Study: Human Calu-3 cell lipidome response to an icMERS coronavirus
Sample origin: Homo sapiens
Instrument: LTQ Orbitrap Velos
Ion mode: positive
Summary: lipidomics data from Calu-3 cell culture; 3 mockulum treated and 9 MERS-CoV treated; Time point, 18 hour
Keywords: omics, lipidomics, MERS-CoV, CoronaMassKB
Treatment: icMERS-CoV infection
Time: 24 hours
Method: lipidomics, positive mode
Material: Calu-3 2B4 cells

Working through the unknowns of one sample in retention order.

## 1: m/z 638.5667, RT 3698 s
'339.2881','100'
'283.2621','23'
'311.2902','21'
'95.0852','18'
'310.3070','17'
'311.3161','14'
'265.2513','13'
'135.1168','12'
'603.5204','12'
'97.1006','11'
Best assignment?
C39H76NO5+; most likely C39H72O5 as [M+NH4]+. No structure assigned.
Fragment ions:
- 95.0852 C7H11+
- 97.1006 C7H13+
- 135.1168 C10H15+
- 265.2513 C18H33O+
- 283.2621 C18H35O2+
- 339.2881 C21H39O3+

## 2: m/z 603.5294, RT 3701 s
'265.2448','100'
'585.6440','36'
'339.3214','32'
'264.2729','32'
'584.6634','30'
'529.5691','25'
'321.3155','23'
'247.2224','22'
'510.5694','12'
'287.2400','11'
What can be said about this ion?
Composition C39H71O4+; not identified further. A better scan would help confirm this. Some main peaks are unassigned, so the spectrum may be mixed.

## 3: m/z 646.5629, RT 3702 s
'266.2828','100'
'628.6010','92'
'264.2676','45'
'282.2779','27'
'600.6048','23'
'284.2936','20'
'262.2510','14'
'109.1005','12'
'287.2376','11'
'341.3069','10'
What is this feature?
By mass alone: 109.1005 C8H13+. Formula: undetermined. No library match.

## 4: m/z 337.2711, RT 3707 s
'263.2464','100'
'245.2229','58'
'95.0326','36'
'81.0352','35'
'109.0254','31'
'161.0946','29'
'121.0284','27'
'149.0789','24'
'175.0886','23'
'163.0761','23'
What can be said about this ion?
Ion formula probably C21H37O3+. Some main peaks are unassigned, so the spectrum may be mixed.

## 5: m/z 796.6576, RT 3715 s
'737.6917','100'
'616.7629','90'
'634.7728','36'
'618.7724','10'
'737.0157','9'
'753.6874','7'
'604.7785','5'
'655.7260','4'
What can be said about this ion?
Composition C47H90NO8+; not identified further. A better scan would help confirm this. Some main peaks are unassigned, so the spectrum may be mixed.

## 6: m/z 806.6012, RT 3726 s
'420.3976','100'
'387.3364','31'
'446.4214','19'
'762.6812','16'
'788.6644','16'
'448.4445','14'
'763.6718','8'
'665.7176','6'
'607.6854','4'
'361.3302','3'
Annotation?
Composition C47H85NO7P+; not identified further. A better scan would help confirm this.

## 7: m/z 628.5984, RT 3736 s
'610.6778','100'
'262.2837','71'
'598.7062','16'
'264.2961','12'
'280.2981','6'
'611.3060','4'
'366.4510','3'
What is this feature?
Composition C42H78NO2+; not identified further. A better scan would help confirm this. Some main peaks are unassigned, so the spectrum may be mixed.

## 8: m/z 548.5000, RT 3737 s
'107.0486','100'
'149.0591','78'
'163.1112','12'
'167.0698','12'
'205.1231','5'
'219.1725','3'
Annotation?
[M+NH4]+ of C35H62O3; probably Irganox 1076, CCCCCCCCCCCCCCCCCCOC(=O)CCc1cc(C(C)(C)C)c(O)c(C(C)(C)C)c1 or a near isomer.
Fragment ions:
- 107.0486 C7H7O+
- 149.0591 C9H9O2+
- 163.1112 C11H15O+
- 167.0698 C9H11O3+
Chance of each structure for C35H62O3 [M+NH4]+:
- 81% Irganox 1076, CCCCCCCCCCCCCCCCCCOC(=O)CCc1cc(C(C)(C)C)c(O)c(C(C)(C)C)c1
- 19% none of these

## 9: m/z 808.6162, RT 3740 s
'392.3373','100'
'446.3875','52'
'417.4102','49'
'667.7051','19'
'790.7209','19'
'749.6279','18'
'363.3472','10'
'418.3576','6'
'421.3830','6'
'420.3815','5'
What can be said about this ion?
Composition C47H87NO7P+; not identified further. A better scan would help confirm this.

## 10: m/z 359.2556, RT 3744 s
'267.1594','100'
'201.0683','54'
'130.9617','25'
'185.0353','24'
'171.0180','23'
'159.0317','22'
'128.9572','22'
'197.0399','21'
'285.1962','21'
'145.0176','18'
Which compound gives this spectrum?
Composition C23H35O3+; not identified further. A better scan would help confirm this. Some main peaks are unassigned, so the spectrum may be mixed.

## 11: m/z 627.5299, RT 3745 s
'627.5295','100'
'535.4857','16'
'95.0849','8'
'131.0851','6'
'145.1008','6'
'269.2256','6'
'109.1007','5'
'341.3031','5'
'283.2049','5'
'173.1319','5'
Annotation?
Ion formula probably C41H71O4+.
Fragment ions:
- 95.0849 C7H11+
- 109.1007 C8H13+
- 131.0851 C10H11+
- 145.1008 C11H13+
- 173.1319 C13H17+
- 269.2256 C20H29+
- 283.2049 C20H27O+
- 341.3031 C21H41O3+
- 535.4857 C38H63O+ (C3H8O3 lost)
- 627.5295 precursor

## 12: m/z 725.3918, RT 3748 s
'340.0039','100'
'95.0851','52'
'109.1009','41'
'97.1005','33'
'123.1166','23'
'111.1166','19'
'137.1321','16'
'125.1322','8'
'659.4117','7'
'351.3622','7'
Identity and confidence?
By mass alone: 137.1321 C10H17+, 125.1322 C9H17+, 123.1166 C9H15+, 111.1166 C8H15+, 109.1009 C8H13+, 97.1005 C7H13+, 95.0851 C7H11+. Formula: undetermined. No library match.

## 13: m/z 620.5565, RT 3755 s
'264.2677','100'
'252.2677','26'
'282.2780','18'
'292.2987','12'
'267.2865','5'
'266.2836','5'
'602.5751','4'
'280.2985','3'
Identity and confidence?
A weak lead: Cer 39:3;O3, C39H73NO4, [M+H]+.
Fragment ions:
- 252.2677 C17H34N+
- 264.2677 C18H34N+
- 266.2836 C18H36N+
- 282.2780 C18H36NO+
- 292.2987 C20H38N+

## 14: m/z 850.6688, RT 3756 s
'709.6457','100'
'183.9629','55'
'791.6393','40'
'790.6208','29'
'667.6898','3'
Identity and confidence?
Ion formula probably C48H93NNaO9+. This ion alone may not settle the call.
Fragment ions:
- 709.6457 C46H86NaO3+
- 791.6393 C48H87O8+ (H6NNaO lost)

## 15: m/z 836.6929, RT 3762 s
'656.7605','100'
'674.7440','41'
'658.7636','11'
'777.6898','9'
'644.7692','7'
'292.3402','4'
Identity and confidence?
Composition C50H94NO8+; not identified further. A better scan would help confirm this. Some main peaks are unassigned, so the spectrum may be mixed.

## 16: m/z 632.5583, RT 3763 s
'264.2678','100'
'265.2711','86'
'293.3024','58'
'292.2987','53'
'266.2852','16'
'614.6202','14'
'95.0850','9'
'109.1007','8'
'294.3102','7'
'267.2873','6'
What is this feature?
By mass alone: 109.1007 C8H13+, 95.0850 C7H11+. Formula: undetermined. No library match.

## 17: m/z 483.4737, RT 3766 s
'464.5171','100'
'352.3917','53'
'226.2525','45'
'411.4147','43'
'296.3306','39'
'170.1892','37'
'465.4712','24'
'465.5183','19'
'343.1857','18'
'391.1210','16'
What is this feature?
Ion formula probably C31H63O3+. A better scan would help confirm this.

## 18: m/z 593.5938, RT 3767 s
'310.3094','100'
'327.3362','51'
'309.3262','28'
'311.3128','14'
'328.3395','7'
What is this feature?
[M+H]+ of C38H76N2O2; probably CCCCCCCCCCCCCCCCCC(=O)NCCNC(=O)CCCCCCCCCCCCCCCCC or a near isomer.
Fragment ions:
- 309.3262 C20H41N2+
- 310.3094 C20H40NO+
- 327.3362 C20H43N2O+
Chance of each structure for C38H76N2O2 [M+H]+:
- 75% CCCCCCCCCCCCCCCCCC(=O)NCCNC(=O)CCCCCCCCCCCCCCCCC
- 25% none of these

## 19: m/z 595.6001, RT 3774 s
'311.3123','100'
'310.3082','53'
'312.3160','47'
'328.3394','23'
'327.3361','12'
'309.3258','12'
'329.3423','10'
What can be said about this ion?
Ion formula probably C38H77N2O2+. The selected precursor is its M+2 isotope peak.

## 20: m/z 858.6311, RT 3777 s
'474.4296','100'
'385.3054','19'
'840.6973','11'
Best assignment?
Composition C51H89NO7P+; not identified further. A better scan would help confirm this.
Fragment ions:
- 474.4296 C31H56NO2+

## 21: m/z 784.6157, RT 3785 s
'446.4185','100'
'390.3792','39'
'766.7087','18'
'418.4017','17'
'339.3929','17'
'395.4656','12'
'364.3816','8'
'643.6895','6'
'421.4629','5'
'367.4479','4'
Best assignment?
Lipid PE O-40:3 (C45H86NO7P, [M+H]+); chains and positions are not fixed. A better scan would help confirm this.
Fragment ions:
- 418.4017 C28H52NO+
- 446.4185 C26H56NO4+

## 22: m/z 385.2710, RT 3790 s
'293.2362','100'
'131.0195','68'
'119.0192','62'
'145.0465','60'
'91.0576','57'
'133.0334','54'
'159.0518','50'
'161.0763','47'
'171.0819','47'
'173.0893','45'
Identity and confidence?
Composition C25H37O3+; not identified further. A better scan would help confirm this. Some main peaks are unassigned, so the spectrum may be mixed.

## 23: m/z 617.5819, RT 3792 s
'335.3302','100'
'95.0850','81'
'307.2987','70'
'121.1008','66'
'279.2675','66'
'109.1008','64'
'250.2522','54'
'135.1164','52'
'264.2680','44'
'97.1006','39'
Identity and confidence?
Ion formula probably C41H77O3+. A better scan would help confirm this.
Fragment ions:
- 95.0850 C7H11+
- 97.1006 C7H13+
- 109.1008 C8H13+
- 121.1008 C9H13+
- 135.1164 C10H15+
- 279.2675 C19H35O+
- 307.2987 C21H39O+
- 335.3302 C23H43O+

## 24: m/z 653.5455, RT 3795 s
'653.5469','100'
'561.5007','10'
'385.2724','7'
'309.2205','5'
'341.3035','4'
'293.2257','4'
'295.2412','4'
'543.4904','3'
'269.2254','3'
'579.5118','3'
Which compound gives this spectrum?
Ion formula probably C43H73O4+.
Fragment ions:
- 269.2254 C20H29+
- 293.2257 C22H29+
- 295.2412 C22H31+
- 309.2205 C22H29O+
- 341.3035 C21H41O3+
- 385.2724 C25H37O3+
- 543.4904 C40H63+
- 561.5007 C40H65O+ (C3H8O3 lost)
- 579.5118 C40H67O2+ (C3H6O2 lost)
- 653.5469 precursor

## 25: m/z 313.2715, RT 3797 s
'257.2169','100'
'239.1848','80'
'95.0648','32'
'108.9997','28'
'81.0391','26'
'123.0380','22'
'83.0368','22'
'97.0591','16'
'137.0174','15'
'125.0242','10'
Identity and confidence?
Ion formula probably C19H37O3+. A better scan would help confirm this. Some main peaks are unassigned, so the spectrum may be mixed.

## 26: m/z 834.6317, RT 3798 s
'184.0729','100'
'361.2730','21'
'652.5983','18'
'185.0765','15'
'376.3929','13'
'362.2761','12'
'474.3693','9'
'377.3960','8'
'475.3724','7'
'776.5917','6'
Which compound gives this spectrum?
C49H89NO7P+; most likely C49H88NO7P as [M+H]+. No structure assigned.
Fragment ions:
- 184.0729 C5H15NO4P+
- 361.2730 C23H37O3+
- 376.3929 C26H50N+
- 474.3693 C26H53NO4P+
- 776.5917 C46H83NO6P+ (C3H6O lost)

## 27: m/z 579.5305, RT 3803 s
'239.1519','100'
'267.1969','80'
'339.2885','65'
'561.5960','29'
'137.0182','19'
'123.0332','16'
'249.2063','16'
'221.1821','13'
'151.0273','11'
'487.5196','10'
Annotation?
Composition C37H71O4+; not identified further. A better scan would help confirm this.

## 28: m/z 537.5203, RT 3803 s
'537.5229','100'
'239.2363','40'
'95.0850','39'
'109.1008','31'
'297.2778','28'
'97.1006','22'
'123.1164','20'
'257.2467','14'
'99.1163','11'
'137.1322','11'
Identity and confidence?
Ranked ion formulas (unconfirmed): C35H69O3+ (score 0.81, explains 89%). Top candidate: [M+H]+ of C35H68O3. If C35H69O3+: assigned ions: 297.2778 C19H37O2+, 257.2467 C16H33O2+, 239.2363 C16H31O+, 137.1322 C10H17+, 123.1164 C9H15+, 109.1008 C8H13+, 99.1163 C7H15+, 97.1006 C7H13+, 95.0850 C7H11+. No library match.

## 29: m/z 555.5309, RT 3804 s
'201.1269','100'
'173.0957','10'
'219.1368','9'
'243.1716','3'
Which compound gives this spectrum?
Ion formula probably C35H71O4+. A better scan would help confirm this.

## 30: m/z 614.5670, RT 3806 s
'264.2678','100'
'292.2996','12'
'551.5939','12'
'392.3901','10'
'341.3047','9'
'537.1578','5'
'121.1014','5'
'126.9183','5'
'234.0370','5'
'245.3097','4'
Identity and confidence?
Composition C37H76NO5+; not identified further. Class: Glycerolipids. A better scan would help confirm this.
Fragment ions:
- 121.1014 C9H13+
- 264.2678 C18H34N+
- 292.2996 C20H38N+
- 341.3047 C21H41O3+

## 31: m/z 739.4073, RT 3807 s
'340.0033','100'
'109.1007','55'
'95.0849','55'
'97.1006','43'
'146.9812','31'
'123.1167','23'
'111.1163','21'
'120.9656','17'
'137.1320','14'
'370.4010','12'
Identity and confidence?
By mass alone: 137.1320 C10H17+, 123.1167 C9H15+, 111.1163 C8H15+, 109.1007 C8H13+, 97.1006 C7H13+, 95.0849 C7H11+. Formula: undetermined. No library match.

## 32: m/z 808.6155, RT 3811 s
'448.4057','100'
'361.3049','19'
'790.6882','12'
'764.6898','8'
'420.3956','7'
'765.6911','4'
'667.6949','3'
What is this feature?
Composition C47H87NO7P+; not identified further. Class: Glycerophospholipids. A better scan would help confirm this.

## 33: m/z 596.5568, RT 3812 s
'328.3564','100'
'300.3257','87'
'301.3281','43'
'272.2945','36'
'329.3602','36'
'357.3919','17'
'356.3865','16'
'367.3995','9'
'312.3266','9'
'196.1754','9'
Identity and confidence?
Ion formula probably C37H74NO4+.
Fragment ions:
- 272.2945 C17H38NO+
- 300.3257 C19H42NO+
- 328.3564 C21H46NO+
- 356.3865 C23H50NO+

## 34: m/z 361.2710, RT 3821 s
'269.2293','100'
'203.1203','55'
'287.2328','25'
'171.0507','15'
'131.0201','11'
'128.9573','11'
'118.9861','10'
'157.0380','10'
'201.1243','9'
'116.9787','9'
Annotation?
C23H37O3+; most likely C23H36O3 as [M+H]+. No structure assigned. Some main peaks are unassigned, so the spectrum may be mixed.
